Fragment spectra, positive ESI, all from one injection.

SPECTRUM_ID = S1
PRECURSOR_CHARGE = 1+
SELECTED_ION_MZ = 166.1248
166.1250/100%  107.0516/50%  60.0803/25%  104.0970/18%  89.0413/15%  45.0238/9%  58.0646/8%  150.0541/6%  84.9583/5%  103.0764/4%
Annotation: Losses from the precursor: C3H9N to 107.0516. RT 0.5 min.

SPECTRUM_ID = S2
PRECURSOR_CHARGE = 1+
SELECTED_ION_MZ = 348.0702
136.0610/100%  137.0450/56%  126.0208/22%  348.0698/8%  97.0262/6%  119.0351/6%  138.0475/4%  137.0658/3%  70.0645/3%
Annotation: [M+H]+ of C10H14N5O7P, probably adenosine 5'-monophosphate, Nc1ncnc2c1ncn2C1OC(COP(=O)(O)O)C(O)C1O. Class: Purine nucleotides. RT 0.9 min.
Assigned peaks: 136.0610 C5H6N5+ protonated adenine; 137.0450 C5H5N4O+; 348.0698 precursor
Chance of each structure for C10H14N5O7P [M+H]+: adenosine 5'-monophosphate, Nc1ncnc2c1ncn2C1OC(COP(=O)(O)O)C(O)C1O (0.72); 2'-Adenylic acid, Nc1ncnc2c1ncn2C1OC(CO)C(O)C1OP(=O)(O)O (0.04); 3'-AMP, Nc1ncnc2c1ncn2C1OC(CO)C(OP(=O)(O)O)C1O (0.03); other (0.21)

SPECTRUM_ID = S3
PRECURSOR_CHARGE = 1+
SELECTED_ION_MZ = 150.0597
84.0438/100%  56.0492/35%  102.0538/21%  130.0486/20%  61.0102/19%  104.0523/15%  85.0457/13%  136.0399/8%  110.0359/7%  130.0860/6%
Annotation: Not annotated. RT 0.9 min.

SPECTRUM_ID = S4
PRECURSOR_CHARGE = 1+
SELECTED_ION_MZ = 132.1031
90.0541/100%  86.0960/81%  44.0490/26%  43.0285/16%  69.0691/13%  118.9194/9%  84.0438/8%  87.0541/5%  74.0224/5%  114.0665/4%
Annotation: Unassigned. RT 1.1 min.

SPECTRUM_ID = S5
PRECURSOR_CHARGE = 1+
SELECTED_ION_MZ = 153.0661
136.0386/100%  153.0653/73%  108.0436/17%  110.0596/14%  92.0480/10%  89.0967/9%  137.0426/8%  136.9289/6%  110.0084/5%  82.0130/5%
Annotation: Losses from the precursor: HNCO to 110.0596. RT 1.2 min.

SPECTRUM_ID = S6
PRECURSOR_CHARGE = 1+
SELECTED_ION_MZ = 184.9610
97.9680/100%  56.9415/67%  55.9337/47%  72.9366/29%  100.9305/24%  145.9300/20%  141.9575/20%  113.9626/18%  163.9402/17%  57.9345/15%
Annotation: Likely inorganic or metal-containing ion. RT 2.2 min.

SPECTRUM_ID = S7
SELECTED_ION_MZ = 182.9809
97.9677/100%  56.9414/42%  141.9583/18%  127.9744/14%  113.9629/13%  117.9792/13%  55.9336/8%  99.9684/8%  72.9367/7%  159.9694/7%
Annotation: Likely inorganic or metal-containing ion. RT 2.6 min.

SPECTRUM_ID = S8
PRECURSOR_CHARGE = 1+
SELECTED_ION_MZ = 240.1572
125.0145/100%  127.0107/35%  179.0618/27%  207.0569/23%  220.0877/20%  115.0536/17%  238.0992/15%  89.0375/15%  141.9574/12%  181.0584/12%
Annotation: Unknown. RT 4.5 min.

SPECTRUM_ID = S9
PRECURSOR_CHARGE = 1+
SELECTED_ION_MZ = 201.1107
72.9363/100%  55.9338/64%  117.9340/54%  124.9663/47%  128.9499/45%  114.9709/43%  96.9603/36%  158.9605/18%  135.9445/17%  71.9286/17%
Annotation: Ion formula probably C10H17O4+. This ion alone may not settle the call. Some main peaks are unassigned, so the spectrum may be mixed. RT 4.6 min.

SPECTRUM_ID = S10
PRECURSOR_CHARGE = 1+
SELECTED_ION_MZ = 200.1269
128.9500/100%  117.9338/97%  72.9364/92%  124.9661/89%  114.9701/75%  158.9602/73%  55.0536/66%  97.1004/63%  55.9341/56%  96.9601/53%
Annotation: Likely formula C10H17NO3 ([M+H]+, ion C10H18NO3+). Some main peaks are unassigned, so the spectrum may be mixed. RT 5.2 min.

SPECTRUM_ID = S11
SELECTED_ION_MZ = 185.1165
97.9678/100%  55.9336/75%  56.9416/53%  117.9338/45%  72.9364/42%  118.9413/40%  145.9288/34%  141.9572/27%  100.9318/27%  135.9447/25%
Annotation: Ion formula probably C10H17O3+. The call may need more than this one scan. Some main peaks are unassigned, so the spectrum may be mixed. RT 5.3 min.

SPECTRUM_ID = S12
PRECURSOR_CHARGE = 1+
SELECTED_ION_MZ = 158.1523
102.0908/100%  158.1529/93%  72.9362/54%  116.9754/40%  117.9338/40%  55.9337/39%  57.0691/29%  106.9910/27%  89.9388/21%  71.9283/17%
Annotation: Ion formula probably C9H20NO+. The call may need more than this one scan. Some main peaks are unassigned, so the spectrum may be mixed. RT 6.5 min.

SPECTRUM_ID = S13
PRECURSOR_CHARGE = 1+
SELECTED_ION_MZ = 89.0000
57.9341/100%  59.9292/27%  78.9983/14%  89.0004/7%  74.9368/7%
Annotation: Likely inorganic or metal-containing ion. RT 9.9 min.

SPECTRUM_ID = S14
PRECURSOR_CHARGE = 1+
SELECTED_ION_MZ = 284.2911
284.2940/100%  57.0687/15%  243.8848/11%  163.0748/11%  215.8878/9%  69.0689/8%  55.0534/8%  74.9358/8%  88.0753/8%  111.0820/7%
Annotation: The ion is C18H38NO+. A better scan would help confirm this. RT 10.6 min.

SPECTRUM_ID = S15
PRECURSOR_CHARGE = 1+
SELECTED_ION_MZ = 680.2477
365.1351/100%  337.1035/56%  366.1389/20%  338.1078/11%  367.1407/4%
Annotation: Formula candidates: C25H47NO18P+, score 0.23; C32H42NO15+, score 0.10. RT 11.7 min.

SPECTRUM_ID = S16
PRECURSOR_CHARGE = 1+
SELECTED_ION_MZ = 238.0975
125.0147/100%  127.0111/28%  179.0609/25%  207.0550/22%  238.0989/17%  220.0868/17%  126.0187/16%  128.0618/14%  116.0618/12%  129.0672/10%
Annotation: Likely Ketamine, CNC1(c2ccccc2Cl)CCCCC1=O or a close isomer (C13H16ClNO, [M+H]+). Class: Benzene and substituted derivatives. RT 12.0 min.
Assigned peaks: 116.0618 C9H8+•; 125.0147 C7H6Cl+; 128.0618 C10H8+•; 179.0609 C11H12Cl+; 207.0550 C12H12ClO+; 220.0868 C13H15ClN+; 238.0989 precursor
Chance of each structure for C13H16ClNO [M+H]+: Ketamine, CNC1(c2ccccc2Cl)CCCCC1=O (0.33); 1-(2-chlorophenyl)-2-methyliminocyclohexan-1-ol, CN=C1CCCCC1(O)c1ccccc1Cl (0.16); 2-(2-chlorophenyl)-3-(methylamino)cyclohexan-1-one, CNC1CCCC(=O)C1c1ccccc1Cl (0.04); other (0.47)

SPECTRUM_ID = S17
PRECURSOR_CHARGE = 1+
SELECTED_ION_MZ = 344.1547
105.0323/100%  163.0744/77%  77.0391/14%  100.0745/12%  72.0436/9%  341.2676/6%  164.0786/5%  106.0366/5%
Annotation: [M+H]+ of C20H22O5; a weak lead is Di(propylene glycol) dibenzoate, CC(COCC(C)OC(=O)c1ccccc1)OC(=O)c1ccccc1 or something close to it. The selected precursor is its M+1 isotope peak. RT 12.0 min.

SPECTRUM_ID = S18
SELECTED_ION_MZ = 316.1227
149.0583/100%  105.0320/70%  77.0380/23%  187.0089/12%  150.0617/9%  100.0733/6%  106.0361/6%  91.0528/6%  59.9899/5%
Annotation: No confident match or formula. RT 12.1 min.

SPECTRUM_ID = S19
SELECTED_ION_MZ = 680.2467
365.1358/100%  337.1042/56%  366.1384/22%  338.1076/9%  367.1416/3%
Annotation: Formula candidates: C30H43NNaO15+, score 0.47. RT 13.8 min.

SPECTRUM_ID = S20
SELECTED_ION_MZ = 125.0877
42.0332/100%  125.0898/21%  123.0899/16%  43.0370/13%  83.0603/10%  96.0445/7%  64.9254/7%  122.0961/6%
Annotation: Unknown. RT 13.9 min.

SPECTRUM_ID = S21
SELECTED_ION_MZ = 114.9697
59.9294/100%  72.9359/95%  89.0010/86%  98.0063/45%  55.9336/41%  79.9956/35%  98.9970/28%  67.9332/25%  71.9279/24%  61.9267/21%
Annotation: Likely inorganic or metal-containing ion. RT 14.9 min.

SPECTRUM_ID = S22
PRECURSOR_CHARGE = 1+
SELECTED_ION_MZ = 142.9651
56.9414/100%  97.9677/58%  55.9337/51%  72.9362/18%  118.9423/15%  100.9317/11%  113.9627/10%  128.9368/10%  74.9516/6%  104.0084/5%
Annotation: Likely inorganic or metal-containing ion. RT 15.4 min.

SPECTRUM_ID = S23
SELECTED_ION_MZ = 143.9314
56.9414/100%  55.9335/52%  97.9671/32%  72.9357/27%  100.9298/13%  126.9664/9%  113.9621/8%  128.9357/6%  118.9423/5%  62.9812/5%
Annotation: Likely inorganic or metal-containing ion. RT 15.6 min.

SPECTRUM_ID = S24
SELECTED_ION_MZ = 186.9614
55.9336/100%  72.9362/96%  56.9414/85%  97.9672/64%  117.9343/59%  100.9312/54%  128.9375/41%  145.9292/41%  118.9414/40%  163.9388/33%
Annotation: Likely inorganic or metal-containing ion. RT 15.8 min.

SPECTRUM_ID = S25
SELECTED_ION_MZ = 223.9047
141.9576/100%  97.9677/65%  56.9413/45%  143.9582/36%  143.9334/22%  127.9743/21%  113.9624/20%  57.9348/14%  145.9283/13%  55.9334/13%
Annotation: Likely inorganic or metal-containing ion. RT 16.0 min.

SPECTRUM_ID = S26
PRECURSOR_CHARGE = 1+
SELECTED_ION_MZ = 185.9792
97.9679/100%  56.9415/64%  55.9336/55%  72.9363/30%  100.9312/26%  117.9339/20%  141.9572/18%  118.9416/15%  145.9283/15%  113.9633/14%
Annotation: Likely inorganic or metal-containing ion. RT 16.1 min.

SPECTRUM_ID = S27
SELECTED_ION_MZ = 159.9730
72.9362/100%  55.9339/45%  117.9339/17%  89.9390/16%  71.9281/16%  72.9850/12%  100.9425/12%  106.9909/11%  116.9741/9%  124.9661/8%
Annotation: Likely inorganic or metal-containing ion. RT 16.2 min.

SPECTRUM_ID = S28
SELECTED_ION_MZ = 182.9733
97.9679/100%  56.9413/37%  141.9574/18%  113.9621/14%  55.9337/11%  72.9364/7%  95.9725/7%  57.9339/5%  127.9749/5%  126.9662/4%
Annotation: Likely inorganic or metal-containing ion. RT 16.6 min.

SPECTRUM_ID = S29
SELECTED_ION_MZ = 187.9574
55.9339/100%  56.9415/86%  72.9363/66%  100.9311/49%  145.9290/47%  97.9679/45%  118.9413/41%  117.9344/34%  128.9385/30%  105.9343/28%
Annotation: Likely inorganic or metal-containing ion. RT 17.5 min.

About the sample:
Species: Mus musculus
Mass spectrometer: impact II
Run details: method: reversed-phase C18, positive mode, Impact II QTOF
Data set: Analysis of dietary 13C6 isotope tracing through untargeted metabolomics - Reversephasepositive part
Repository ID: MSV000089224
